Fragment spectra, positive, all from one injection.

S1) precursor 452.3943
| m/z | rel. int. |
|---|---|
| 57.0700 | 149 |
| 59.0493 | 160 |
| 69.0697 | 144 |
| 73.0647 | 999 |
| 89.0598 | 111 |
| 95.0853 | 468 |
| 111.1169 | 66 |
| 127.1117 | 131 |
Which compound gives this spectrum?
[M+NH4]+ of C24H50O6; a weak lead is CCCCCCCCCCCCCCOCCOCCOCCOCCOCCO or something close to it. Class: Organooxygen compounds. A better scan would help confirm this. (p = 0.59). RT 12.0 min.
Candidates for C24H50O6 [M+NH4]+, with the chance of each: CCCCCCCCCCCCCCOCCOCCOCCOCCOCCO: 59%; not listed: 41%
Peak formulas, by exact mass: 127.1117 C8H15O+; 111.1169 C8H15+; 95.0853 C7H11+; 73.0647 C4H9O+; 69.0697 C5H9+; 59.0493 C3H7O+; 57.0700 C4H9+

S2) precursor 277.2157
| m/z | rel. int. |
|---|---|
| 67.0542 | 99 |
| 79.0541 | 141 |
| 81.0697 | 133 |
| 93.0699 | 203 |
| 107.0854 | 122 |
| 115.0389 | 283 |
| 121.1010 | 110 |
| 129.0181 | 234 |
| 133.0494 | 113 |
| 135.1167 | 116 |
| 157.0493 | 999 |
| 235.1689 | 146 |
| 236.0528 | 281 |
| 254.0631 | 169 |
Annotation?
The ion is C18H29O2+. Much of the strong signal is not assigned to this ion. RT 11.2 min.

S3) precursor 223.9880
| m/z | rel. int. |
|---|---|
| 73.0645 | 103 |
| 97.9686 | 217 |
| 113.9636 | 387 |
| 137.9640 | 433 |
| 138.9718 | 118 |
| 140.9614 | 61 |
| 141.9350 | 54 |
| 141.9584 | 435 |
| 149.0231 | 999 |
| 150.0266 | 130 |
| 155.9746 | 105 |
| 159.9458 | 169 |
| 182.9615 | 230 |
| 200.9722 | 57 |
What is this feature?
Likely inorganic or metal-containing ion. (p = 0.80). RT 11.3 min.

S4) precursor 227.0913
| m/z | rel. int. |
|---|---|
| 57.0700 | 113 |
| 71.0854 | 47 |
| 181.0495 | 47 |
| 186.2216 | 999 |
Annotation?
The ion is C11H15O5+. A better scan would help confirm this. Much of the strong signal is not assigned to this ion. RT 12.1 min.

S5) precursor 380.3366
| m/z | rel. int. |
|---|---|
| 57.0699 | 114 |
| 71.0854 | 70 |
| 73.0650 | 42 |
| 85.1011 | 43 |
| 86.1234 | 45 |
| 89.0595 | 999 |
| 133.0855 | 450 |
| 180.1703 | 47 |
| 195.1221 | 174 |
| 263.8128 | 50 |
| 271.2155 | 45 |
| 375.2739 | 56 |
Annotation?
[M+NH4]+ of C20H42O5; probably 3,6,9,12-Tetraoxatetracosan-1-ol, CCCCCCCCCCCCOCCOCCOCCOCCO or a near isomer. Class: Organooxygen compounds. (p = 0.79). RT 11.4 min.
Candidates for C20H42O5 [M+NH4]+, with the chance of each: 3,6,9,12-Tetraoxatetracosan-1-ol, CCCCCCCCCCCCOCCOCCOCCOCCO: 79%; 2-[2-[2-[2-(5-methylundecoxy)ethoxy]ethoxy]ethoxy]ethanol, CCCCCCC(C)CCCCOCCOCCOCCOCCO: 5%; not listed: 16%
Peak formulas, by exact mass: 195.1221 C8H19O5+; 85.1011 C6H13+; 73.0650 C4H9O+; 71.0854 C5H11+; 57.0699 C4H9+

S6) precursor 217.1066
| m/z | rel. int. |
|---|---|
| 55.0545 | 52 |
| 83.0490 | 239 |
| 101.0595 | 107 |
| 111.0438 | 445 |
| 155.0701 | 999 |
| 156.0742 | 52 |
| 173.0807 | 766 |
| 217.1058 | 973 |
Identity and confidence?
[M+H]+ of C10H16O5; best candidate, uncertain: Lactone G (AA-DEG), O=C1CCCCC(=O)OCCOCCO1. (p = 0.61). RT 11.2 min.
Candidates for C10H16O5 [M+H]+, with the chance of each: Lactone G (AA-DEG), O=C1CCCCC(=O)OCCOCCO1: 61%; not listed: 39%
Peak formulas, by exact mass: 217.1058 C10H17O5+ (precursor); 173.0807 C8H13O4+; 155.0701 C8H11O3+; 111.0438 C6H7O2+; 101.0595 C5H9O2+; 83.0490 C5H7O+; 55.0545 C4H7+

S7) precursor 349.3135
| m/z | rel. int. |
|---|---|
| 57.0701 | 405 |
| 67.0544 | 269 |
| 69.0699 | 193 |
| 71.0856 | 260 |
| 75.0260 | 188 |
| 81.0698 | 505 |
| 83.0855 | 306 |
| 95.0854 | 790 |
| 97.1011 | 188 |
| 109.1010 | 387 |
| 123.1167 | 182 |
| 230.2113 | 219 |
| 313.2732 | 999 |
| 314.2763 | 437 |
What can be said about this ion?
Small ions: 123.1167 C9H15+, 109.1010 C8H13+, 97.1011 C7H13+, 95.0854 C7H11+, 83.0855 C6H11+, 81.0698 C6H9+, 71.0856 C5H11+, 69.0699 C5H9+, 67.0544 C5H7+, 57.0701 C4H9+. RT 12.1 min.

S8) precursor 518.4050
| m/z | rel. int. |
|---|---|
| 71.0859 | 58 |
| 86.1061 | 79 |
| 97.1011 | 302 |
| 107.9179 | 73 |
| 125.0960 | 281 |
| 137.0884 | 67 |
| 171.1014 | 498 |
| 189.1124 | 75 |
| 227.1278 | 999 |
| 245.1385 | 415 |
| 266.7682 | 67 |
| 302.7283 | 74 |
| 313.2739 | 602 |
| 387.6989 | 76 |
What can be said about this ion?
Tentative composition C28H56NO7+. RT 12.6 min.
Peak formulas, by exact mass: 313.2739 C19H37O3+; 245.1385 C12H21O5+; 227.1278 C12H19O4+; 189.1124 C9H17O4+; 171.1014 C9H15O3+; 125.0960 C8H13O+; 97.1011 C7H13+; 71.0859 C5H11+

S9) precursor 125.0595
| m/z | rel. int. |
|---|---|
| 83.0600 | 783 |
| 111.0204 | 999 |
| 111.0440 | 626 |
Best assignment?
Tentative composition C7H9O2+. Possibly formed in the source. RT 11.1 min.

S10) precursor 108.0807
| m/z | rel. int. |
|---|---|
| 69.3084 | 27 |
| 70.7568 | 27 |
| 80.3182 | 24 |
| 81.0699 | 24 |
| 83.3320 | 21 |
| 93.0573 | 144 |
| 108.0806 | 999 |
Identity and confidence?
C7H10N+; most likely C7H9N as [M+H]+. No structure assigned. A better scan would help confirm this. (p = 0.87). RT 12.6 min.
Candidates for C7H9N [M+H]+, with the chance of each: N-Methylaniline, CNc1ccccc1: 23%; 4-Methylaniline, Cc1ccc(N)cc1: 9%; 2,4-Lutidine, Cc1ccnc(C)c1: 8%; not listed: 60%
Peak formulas, by exact mass: 108.0806 C7H10N+ (precursor); 93.0573 C6H7N+•; 81.0699 C6H9+

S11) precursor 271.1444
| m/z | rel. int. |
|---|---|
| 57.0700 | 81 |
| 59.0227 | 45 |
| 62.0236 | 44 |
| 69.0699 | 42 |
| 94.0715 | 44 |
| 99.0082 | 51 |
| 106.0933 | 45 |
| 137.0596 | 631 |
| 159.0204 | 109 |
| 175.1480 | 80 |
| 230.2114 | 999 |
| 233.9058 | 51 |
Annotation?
Small ions: 57.0700 C4H9+. RT 11.5 min.

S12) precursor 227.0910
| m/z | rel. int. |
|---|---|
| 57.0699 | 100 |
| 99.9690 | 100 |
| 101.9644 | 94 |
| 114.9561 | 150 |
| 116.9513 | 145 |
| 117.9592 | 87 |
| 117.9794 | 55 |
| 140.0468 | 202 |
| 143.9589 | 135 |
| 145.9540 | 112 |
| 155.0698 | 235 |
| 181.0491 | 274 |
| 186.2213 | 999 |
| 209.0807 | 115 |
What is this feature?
C11H15O5+; most likely C11H14O5 as [M+H]+. No structure assigned. Much of the strong signal is not assigned to this ion. RT 11.3 min.

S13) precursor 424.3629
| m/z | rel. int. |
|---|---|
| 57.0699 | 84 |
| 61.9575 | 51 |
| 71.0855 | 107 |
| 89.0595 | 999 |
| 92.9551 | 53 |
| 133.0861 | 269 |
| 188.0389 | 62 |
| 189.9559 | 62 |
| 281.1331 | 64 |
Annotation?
[M+NH4]+ of C22H46O6; probably Laureth-5, CCCCCCCCCCCCOCCOCCOCCOCCOCCO or a near isomer. Class: Organooxygen compounds. (p = 0.72). RT 11.5 min.
Candidates for C22H46O6 [M+NH4]+, with the chance of each: Laureth-5, CCCCCCCCCCCCOCCOCCOCCOCCOCCO: 72%; not listed: 28%
Peak formulas, by exact mass: 71.0855 C5H11+; 57.0699 C4H9+

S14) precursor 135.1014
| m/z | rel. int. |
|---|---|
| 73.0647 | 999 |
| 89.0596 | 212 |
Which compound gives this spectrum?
[M+H]+ of C6H14O3, probably 2-(2-Ethoxyethoxy)ethanol, CCOCCOCCO. Class: Organooxygen compounds. (p = 0.80). RT 12.2 min.
Candidates for C6H14O3 [M+H]+, with the chance of each: 2-(2-Ethoxyethoxy)ethanol, CCOCCOCCO: 80%; not listed: 20%
Peak formulas, by exact mass: 89.0596 C4H9O2+; 73.0647 C4H9O+

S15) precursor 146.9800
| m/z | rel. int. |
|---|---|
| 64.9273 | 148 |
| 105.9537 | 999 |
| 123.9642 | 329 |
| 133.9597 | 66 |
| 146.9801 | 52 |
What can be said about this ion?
Likely inorganic or metal-containing ion. (p = 0.80). RT 11.8 min.

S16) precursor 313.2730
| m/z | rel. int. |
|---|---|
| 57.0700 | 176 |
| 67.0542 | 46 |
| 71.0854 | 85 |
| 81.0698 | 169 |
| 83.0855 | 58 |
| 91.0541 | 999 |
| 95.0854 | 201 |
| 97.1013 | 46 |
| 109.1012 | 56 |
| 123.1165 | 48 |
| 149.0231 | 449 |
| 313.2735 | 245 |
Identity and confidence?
A weak lead: MG 16:0, C19H38O4, [M+H-H2O]+. (p = 0.57). RT 12.2 min.
Peak formulas, by exact mass: 313.2735 C19H37O3+ (precursor); 123.1165 C9H15+; 109.1012 C8H13+; 97.1013 C7H13+; 95.0854 C7H11+; 91.0541 C7H7+; 83.0855 C6H11+; 81.0698 C6H9+; 71.0854 C5H11+; 67.0542 C5H7+; 57.0700 C4H9+

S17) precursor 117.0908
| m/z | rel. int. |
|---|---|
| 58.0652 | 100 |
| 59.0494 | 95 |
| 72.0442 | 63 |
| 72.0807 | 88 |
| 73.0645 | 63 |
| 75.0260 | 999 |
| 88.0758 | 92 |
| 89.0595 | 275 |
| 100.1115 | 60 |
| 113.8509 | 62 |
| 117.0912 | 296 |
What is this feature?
Tentative composition C6H13O2+. A better scan would help confirm this. RT 12.1 min.

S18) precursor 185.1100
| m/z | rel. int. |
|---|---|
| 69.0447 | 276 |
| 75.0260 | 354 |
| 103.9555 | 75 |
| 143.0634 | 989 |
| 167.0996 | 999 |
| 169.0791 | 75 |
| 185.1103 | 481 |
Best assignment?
Precursor loses H2O to 167.0996, C3H6 to 143.0634. Small ions: 69.0447 C3H5N2+. RT 12.2 min.

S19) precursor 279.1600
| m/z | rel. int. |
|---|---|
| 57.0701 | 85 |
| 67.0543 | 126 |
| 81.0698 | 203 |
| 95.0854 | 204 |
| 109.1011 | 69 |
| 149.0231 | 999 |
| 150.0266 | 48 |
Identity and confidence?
C16H23O4+; most likely C16H22O4 as [M+H]+. No structure assigned. Class: Benzene and substituted derivatives. (p = 0.96). RT 11.1 min.
Candidates for C16H22O4 [M+H]+, with the chance of each: Dibutyl phthalate, CCCCOC(=O)c1ccccc1C(=O)OCCCC: 30%; Diisobutyl phthalate, CC(C)COC(=O)c1ccccc1C(=O)OCC(C)C: 8%; not listed: 62%
Peak formulas, by exact mass: 149.0231 C8H5O3+; 109.1011 C8H13+; 95.0854 C7H11+; 81.0698 C6H9+; 67.0543 C5H7+; 57.0701 C4H9+

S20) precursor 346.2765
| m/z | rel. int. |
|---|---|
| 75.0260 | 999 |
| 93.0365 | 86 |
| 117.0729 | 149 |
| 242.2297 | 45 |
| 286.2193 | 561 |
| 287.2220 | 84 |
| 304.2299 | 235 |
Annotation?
Ranked ion formulas (unconfirmed): C19H40NO2S+, score 0.65. Top candidate: [M+H]+ of C19H39NO2S. Assuming C19H40NO2S+: assigned ions: 304.2299 C16H34NO2S+, 286.2193 C16H32NOS+, 117.0729 C6H13S+, 93.0365 C3H9OS+, 75.0260 C3H7S+. Precursor loses C3H6 to 304.2299. RT 12.5 min.

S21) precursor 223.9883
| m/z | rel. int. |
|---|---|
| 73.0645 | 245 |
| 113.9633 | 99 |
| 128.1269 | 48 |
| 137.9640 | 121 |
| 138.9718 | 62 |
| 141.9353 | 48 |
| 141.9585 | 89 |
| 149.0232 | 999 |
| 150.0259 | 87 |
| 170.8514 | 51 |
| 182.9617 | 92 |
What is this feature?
Likely inorganic or metal-containing ion. (p = 0.80). RT 12.6 min.

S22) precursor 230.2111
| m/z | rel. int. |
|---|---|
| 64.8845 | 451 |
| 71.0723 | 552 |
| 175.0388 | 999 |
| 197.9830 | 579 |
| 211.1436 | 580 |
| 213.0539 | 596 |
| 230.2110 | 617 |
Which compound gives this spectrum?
Tentative composition C13H28NO2+. RT 11.2 min.

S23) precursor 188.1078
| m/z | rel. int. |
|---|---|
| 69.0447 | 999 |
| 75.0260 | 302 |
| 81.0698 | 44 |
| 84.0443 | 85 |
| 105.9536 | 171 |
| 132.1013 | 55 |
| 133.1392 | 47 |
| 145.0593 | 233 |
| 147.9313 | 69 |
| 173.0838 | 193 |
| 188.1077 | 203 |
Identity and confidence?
Small ions: 84.0443 C4H6NO+. RT 11.3 min.

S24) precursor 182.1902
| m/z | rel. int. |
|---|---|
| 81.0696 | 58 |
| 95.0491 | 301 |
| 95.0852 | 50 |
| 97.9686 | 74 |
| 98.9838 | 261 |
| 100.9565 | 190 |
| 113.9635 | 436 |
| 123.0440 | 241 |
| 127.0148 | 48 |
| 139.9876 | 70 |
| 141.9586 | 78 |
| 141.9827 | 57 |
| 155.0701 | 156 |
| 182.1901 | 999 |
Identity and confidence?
Tentative composition C12H24N+. RT 11.4 min.

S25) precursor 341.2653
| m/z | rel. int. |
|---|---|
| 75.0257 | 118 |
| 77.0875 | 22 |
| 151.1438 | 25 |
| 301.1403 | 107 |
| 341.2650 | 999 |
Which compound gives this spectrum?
The ion is C18H38NaO4+. Another ion of the same compound would help confirm this. RT 11.5 min.

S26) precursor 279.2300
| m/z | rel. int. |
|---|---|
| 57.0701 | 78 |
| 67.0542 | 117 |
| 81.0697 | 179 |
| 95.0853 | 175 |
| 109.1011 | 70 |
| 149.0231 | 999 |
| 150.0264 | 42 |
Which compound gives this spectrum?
Tentative composition C18H31O2+. Much of the strong signal is not assigned to this ion. RT 11.1 min.

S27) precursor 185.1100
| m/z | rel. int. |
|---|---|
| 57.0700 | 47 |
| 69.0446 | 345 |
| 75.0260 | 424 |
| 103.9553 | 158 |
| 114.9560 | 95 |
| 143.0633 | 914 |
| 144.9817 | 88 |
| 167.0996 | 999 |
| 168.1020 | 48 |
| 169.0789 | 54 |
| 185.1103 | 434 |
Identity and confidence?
Precursor loses H2O to 167.0996, C3H6 to 143.0633. Small ions: 69.0446 C3H5N2+. RT 11.4 min.

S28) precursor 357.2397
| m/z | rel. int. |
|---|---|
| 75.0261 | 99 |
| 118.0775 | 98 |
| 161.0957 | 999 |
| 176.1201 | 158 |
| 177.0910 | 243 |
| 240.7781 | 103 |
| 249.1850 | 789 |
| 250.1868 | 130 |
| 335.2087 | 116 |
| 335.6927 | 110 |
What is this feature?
Tentative composition C18H38KO4+. Another ion of the same compound would help confirm this. RT 11.5 min.

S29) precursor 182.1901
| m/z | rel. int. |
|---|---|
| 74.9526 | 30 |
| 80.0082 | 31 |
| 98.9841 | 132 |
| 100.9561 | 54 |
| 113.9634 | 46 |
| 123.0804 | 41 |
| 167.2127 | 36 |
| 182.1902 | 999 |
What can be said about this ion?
Tentative composition C12H24N+. RT 12.2 min.

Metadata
The study covers: Bacteria, Fungi
Instrument: Q Exactive Plus
Method: reverse phase LC-MS/MS, Q Exactive Plus
Material: wood shavings extract
Extract: 50% methanol soak
Dataset: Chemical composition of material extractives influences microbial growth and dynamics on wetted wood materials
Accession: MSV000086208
